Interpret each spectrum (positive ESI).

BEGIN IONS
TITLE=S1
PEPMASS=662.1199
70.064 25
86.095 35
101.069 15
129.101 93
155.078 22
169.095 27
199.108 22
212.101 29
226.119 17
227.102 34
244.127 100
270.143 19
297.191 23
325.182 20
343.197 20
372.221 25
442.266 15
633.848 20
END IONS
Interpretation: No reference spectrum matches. No formula scored well. Fragments with one fitting formula: 101.069 C4H9N2O+, 86.095 C5H12N+, 70.064 C4H8N+. RT = 3.7 min

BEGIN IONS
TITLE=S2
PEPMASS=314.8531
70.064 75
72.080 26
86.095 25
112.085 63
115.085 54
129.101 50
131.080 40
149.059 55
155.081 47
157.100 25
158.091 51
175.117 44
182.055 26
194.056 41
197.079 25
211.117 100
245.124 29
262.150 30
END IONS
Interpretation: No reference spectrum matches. No formula scored well. Fragments with one fitting formula: 86.095 C5H12N+, 72.080 C4H10N+, 70.064 C4H8N+. RT = 2.5 min

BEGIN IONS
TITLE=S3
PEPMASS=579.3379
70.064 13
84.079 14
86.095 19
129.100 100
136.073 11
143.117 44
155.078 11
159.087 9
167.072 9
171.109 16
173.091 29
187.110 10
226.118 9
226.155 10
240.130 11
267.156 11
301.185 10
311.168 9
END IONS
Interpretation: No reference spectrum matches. No formula scored well. Fragments with one fitting formula: 86.095 C5H12N+, 84.079 C5H10N+, 70.064 C4H8N+. RT = 3.3 min

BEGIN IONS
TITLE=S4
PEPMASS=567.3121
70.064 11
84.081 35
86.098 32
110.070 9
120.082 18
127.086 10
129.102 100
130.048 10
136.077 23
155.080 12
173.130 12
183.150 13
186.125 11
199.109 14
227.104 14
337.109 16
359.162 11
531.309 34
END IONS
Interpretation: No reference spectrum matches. No formula scored well. Fragments with one fitting formula: 84.081 C5H10N+, 70.064 C4H8N+. RT = 3.2 min

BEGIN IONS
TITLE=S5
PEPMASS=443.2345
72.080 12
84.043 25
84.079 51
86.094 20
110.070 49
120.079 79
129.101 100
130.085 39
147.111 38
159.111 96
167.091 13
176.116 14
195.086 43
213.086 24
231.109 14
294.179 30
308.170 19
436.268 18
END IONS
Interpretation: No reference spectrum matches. No formula scored well. Fragments with one fitting formula: 86.094 C5H12N+, 84.079 C5H10N+, 72.080 C4H10N+. RT = 3.0 min

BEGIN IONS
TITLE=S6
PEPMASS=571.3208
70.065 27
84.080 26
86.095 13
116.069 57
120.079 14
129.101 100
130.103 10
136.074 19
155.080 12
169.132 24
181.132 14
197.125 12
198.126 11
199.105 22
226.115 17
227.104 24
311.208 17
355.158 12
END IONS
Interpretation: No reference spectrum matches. No formula scored well. Fragments with one fitting formula: 116.069 C5H10NO2+, 86.095 C5H12N+, 84.080 C5H10N+, 70.065 C4H8N+. RT = 3.5 min

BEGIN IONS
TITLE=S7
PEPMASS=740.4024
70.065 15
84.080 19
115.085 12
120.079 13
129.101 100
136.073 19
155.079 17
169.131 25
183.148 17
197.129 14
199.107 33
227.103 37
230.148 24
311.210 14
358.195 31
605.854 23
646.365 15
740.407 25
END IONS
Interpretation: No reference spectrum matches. No formula scored well. Fragments with one fitting formula: 115.085 C5H11N2O+, 84.080 C5H10N+, 70.065 C4H8N+. RT = 3.4 min

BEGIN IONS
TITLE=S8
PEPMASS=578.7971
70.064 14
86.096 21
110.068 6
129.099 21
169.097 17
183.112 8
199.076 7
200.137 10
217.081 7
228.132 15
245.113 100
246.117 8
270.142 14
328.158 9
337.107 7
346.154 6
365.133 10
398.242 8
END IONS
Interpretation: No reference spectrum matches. No formula scored well. Fragments with one fitting formula: 86.096 C5H12N+, 70.064 C4H8N+. RT = 2.6 min

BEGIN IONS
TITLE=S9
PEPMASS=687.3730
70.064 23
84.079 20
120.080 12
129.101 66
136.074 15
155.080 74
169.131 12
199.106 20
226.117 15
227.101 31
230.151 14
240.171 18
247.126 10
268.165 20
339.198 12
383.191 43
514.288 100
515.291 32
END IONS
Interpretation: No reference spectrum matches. No formula scored well. Fragments with one fitting formula: 84.079 C5H10N+, 70.064 C4H8N+. RT = 3.4 min

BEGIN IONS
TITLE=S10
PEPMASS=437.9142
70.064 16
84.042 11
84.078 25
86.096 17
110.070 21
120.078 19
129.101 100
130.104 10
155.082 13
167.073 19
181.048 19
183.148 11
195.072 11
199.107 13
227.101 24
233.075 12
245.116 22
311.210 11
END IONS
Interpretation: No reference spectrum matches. No formula scored well. Fragments with one fitting formula: 86.096 C5H12N+, 84.078 C5H10N+, 70.064 C4H8N+. RT = 3.3 min

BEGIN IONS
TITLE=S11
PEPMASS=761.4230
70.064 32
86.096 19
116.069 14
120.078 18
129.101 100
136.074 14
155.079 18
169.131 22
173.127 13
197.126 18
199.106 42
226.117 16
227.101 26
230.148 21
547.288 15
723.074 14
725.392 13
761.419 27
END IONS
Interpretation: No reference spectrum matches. No formula scored well. Neutral losses: 2 H2O to 725.392. Fragments with one fitting formula: 116.069 C5H10NO2+, 86.096 C5H12N+, 70.064 C4H8N+. RT = 3.5 min

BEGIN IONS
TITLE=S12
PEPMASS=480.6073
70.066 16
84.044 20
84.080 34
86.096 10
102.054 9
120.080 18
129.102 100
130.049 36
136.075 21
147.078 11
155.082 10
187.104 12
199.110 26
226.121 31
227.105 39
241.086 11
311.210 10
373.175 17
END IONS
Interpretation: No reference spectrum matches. No formula scored well. Fragments with one fitting formula: 129.102 C6H13N2O+, 102.054 C4H8NO2+, 86.096 C5H12N+, 84.080 C5H10N+, 70.066 C4H8N+. RT = 3.2 min

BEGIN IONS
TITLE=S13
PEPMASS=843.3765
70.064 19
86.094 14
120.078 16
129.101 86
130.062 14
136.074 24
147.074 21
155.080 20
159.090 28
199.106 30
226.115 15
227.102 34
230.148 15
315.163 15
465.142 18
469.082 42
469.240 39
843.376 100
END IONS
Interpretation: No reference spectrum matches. No formula scored well. Fragments with one fitting formula: 86.094 C5H12N+, 70.064 C4H8N+. RT = 3.5 min

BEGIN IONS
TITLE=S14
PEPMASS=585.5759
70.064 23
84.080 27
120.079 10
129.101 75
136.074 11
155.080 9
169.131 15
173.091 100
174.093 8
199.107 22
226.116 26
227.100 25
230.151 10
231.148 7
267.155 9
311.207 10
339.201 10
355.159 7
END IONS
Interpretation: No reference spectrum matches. No formula scored well. Fragments with one fitting formula: 84.080 C5H10N+, 70.064 C4H8N+. RT = 3.4 min

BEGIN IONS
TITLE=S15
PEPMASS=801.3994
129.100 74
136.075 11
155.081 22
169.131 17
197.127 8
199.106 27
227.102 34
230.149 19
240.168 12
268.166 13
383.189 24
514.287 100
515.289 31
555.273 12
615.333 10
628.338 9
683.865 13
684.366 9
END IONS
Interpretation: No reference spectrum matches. No formula scored well. RT = 3.5 min

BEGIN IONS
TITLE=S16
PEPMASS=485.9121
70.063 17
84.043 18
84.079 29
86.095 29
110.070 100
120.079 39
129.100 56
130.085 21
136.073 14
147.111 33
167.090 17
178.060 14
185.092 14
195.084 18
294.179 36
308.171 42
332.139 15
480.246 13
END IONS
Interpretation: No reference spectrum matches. No formula scored well. Fragments with one fitting formula: 86.095 C5H12N+, 84.079 C5H10N+, 70.063 C4H8N+. RT = 2.9 min

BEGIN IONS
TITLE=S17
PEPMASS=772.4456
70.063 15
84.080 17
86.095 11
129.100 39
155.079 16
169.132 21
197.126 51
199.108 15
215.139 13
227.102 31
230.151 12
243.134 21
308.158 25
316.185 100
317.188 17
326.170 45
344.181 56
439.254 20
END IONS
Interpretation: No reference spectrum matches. No formula scored well. Fragments with one fitting formula: 86.095 C5H12N+, 84.080 C5H10N+, 70.063 C4H8N+. RT = 3.5 min

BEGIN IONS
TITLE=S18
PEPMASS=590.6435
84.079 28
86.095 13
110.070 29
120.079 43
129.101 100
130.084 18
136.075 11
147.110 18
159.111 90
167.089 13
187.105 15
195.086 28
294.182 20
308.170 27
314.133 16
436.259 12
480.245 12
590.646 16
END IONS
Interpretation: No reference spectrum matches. No formula scored well. Fragments with one fitting formula: 86.095 C5H12N+, 84.079 C5H10N+. RT = 3.0 min

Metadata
Source: Homo sapiens
Instrument: maXis
This injection: clinical group: pregnant; method: C18 RP-UHPLC, positive, Bruker maXis Impact; treatment: after probiotic supplement; material: vaginal swab
Dataset: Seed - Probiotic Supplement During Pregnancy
